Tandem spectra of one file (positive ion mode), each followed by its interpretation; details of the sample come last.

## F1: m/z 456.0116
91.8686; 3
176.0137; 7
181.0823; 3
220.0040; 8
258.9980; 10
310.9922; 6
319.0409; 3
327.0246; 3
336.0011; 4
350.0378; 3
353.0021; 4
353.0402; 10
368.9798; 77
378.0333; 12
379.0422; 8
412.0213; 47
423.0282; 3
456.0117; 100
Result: C18H15N3NaO4S3+; most likely C18H15N3O4S3 as [M+Na]+. No structure assigned. This ion alone may not settle the call. RT = 7.3 min.
Peaks: 258.9980 C10H8N2NaOS2+ | 310.9922 C13H8N2NaO2S2+ | 350.0378 C16H13N3NaOS2+ | 353.0021 C15H10N2NaO3S2+ | 368.9798 C15H10N2NaO2S3+ | 378.0333 C17H13N3NaO2S2+ | 379.0422 C17H14N3NaO2S2+• | 412.0213 C17H15N3NaO2S3+ | 456.0117 precursor

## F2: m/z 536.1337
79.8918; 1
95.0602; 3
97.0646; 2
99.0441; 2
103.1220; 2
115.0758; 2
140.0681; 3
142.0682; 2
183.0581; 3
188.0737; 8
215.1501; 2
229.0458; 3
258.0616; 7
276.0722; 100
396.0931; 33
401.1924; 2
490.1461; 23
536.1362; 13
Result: Ranked ion formulas (unconfirmed): C23H26N3O10S+ 0.21. RT = 7.3 min

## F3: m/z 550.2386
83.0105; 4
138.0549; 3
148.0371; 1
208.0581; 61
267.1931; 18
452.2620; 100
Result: C22H42NNaO11P+; most likely C22H42NO11P as [M+Na]+. No structure assigned. This ion alone may not settle the call. RT = 7.3 min.
Peaks: 208.0581 C8H11NNaO4+ | 267.1931 C14H28NaO3+ | 452.2620 C22H39NNaO7+

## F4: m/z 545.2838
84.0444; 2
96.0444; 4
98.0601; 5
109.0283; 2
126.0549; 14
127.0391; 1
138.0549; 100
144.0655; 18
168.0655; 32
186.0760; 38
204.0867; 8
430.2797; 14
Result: C22H46N2O11P+; most likely C22H42NO11P as [M+NH4]+. No structure assigned. RT = 7.3 min.
Peaks: 96.0444 C5H6NO+ | 98.0601 C5H8NO+ | 126.0549 C6H8NO2+ | 138.0549 C7H8NO2+ | 144.0655 C6H10NO3+ | 168.0655 C8H10NO3+ | 186.0760 C8H12NO4+ | 204.0867 C8H14NO5+
Possible structures for C22H42NO11P [M+NH4]+ (probability): 0.28 CCCCCCCCCCCC(O)CC(=O)OC1C(O)C(CO)OC(OP(=O)(O)O)C1NC(C)=O | 0.72 other

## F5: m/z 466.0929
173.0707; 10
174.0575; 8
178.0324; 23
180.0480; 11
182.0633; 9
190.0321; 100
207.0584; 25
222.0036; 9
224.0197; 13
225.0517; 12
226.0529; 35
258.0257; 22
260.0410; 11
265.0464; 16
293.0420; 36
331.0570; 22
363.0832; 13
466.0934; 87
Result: Ranked ion formulas (unconfirmed): C19H20N3O9S+ 0.09. RT = 7.4 min

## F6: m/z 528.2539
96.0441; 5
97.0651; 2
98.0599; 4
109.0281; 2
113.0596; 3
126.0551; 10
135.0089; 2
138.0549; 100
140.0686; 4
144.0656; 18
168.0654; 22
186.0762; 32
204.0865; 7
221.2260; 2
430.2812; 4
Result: Ion formula probably C22H43NO11P+. This ion alone may not settle the call. RT = 7.4 min.
Peaks: 96.0441 C5H6NO+ | 126.0551 C6H8NO2+ | 138.0549 C7H8NO2+ | 144.0656 C6H10NO3+ | 168.0654 C8H10NO3+ | 186.0762 C8H12NO4+ | 204.0865 C8H14NO5+

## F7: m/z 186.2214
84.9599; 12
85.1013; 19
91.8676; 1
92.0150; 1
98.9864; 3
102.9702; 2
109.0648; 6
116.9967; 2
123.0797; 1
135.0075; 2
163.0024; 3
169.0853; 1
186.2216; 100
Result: Composition C12H28N+; not identified further. RT = 7.5 min

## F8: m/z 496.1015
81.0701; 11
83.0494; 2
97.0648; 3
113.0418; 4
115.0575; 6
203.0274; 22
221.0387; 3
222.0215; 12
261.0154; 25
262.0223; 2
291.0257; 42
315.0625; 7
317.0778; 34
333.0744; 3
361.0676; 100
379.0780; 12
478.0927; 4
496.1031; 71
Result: Ion formula probably C21H26N3O5S3+. RT = 7.5 min.
Peaks: 81.0701 C6H9+ | 113.0418 C6H9S+ | 115.0575 C6H11S+ | 203.0274 C10H7N2OS+ | 222.0215 C10H8NO3S+ | 261.0154 C12H9N2OS2+ | 291.0257 C13H11N2O2S2+ | 315.0625 C16H15N2OS2+ | 317.0778 C16H17N2OS2+ | 361.0676 C17H17N2O3S2+ | 379.0780 C17H19N2O4S2+ | 478.0927 C21H24N3O4S3+ | 496.1031 precursor

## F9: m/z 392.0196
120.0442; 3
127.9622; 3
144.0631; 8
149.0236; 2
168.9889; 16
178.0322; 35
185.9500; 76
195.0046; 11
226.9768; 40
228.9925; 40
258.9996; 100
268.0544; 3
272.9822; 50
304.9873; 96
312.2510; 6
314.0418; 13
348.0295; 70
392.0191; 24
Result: Ion formula probably C16H14N3O3S3+. RT = 7.6 min.
Peaks: 168.9889 C6H5N2S2+ | 178.0322 C9H8NOS+ | 195.0046 C8H7N2S2+ | 226.9768 C8H7N2S3+ | 228.9925 C8H9N2S3+ | 258.9996 C12H7N2OS2+ | 272.9822 C9H9N2O2S3+ | 304.9873 C13H9N2OS3+ | 314.0418 C15H12N3OS2+ | 348.0295 C15H14N3OS3+ | 392.0191 precursor
Possible structures for C16H13N3O3S3 [M+H]+ (probability): 0.18 O=C(O)C1CSC(c2csc(C3CSC(c4ccccc4O)=N3)n2)=N1 (in silico) | 0.82 other

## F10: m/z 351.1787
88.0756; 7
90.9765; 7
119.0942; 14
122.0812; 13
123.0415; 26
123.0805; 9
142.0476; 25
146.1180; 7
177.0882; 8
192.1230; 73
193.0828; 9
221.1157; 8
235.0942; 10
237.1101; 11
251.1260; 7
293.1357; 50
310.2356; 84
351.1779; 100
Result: Ion formula probably C17H28NaO6+. This scan alone may not settle the call. RT = 7.6 min

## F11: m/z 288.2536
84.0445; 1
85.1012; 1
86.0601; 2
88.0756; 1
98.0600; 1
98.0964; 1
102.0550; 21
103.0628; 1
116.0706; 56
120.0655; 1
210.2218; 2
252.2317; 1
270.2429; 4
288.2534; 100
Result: [M+H]+ of C16H33NO3; a weak lead is 2-(dodecylamino)-3-hydroxybutanoic acid, CCCCCCCCCCCCNC(C(=O)O)C(C)O or something close to it. RT = 7.7 min.
Peaks: 102.0550 C4H8NO2+ | 116.0706 C5H10NO2+ | 210.2218 C14H28N+ | 270.2429 C16H32NO2+ | 288.2534 precursor
Possible structures for C16H33NO3 [M+H]+ (probability): 0.59 2-(dodecylamino)-3-hydroxybutanoic acid, CCCCCCCCCCCCNC(C(=O)O)C(C)O | 0.41 other

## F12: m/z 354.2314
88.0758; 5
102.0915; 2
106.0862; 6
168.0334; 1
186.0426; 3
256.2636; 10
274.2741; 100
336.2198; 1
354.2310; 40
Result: C16H36NO5S+; most likely C16H35NO5S as [M+H]+. No structure assigned. RT = 7.7 min.
Peaks: 88.0758 C4H10NO+ | 106.0862 C4H12NO2+ | 256.2636 C16H34NO+ | 274.2741 C16H36NO2+ | 354.2310 precursor
Possible structures for C16H35NO5S [M+H]+ (probability): 0.14 CCCCCCCCCCCCN(CCO)CCOS(=O)(=O)O (in silico) | 0.86 other

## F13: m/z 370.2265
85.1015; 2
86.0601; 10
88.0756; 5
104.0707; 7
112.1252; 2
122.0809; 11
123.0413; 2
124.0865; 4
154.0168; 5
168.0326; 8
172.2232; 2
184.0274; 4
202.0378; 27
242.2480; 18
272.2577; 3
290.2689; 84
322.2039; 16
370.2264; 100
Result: C16H36NO6S+; most likely C16H35NO6S as [M+H]+. No structure assigned. Likely class: Organic sulfuric acids and derivatives. RT = 7.7 min.
Peaks: 86.0601 C4H8NO+ | 88.0756 C4H10NO+ | 104.0707 C4H10NO2+ | 122.0809 C4H12NO3+ | 154.0168 C3H8NO4S+ | 168.0326 C4H10NO4S+ | 184.0274 C4H10NO5S+ | 202.0378 C4H12NO6S+ | 242.2480 C15H32NO+ | 290.2689 C16H36NO3+ | 322.2039 C15H32NO4S+ | 370.2264 precursor
Possible structures for C16H35NO6S [M+H]+ (probability): 0.22 CCCCCCCCCCCC[N+]([O-])(CCO)CCOS(=O)(=O)O (in silico) | 0.78 other

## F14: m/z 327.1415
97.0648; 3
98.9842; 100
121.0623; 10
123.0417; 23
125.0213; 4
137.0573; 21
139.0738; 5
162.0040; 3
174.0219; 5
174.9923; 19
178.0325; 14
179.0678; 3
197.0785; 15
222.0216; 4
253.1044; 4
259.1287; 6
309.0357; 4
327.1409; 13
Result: C14H24NaO7+; most likely C14H24O7 as [M+Na]+. No structure assigned. This scan alone may not settle the call. RT = 7.7 min.
Peaks: 121.0623 C6H10NaO+ | 123.0417 C5H8NaO2+ | 125.0213 C4H6NaO3+ | 137.0573 C6H10NaO2+ | 139.0738 C6H12NaO2+ | 197.0785 C8H14NaO4+ | 327.1409 precursor

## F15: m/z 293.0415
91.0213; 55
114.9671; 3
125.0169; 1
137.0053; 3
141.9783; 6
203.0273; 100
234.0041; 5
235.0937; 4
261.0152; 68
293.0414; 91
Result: C13H13N2O2S2+; most likely C13H12N2O2S2 as [M+H]+. No structure assigned. RT = 7.7 min.
Peaks: 91.0213 C3H7OS+ | 141.9783 C5H4NS2+ | 203.0273 C10H7N2OS+ | 234.0041 C11H8NOS2+ | 261.0152 C12H9N2OS2+ | 293.0414 precursor
Possible structures for C13H12N2O2S2 [M+H]+ (probability): 0.13 COC1CSC(c2csc(-c3ccccc3O)n2)=N1 (in silico) | 0.87 other

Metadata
Source: Escherichia coli
Acquired on: Q Exactive
Preparation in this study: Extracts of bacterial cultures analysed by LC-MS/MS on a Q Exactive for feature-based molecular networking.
Strain: Nissle
Dataset: LC-MS viewer Example Data E. coli Nissel
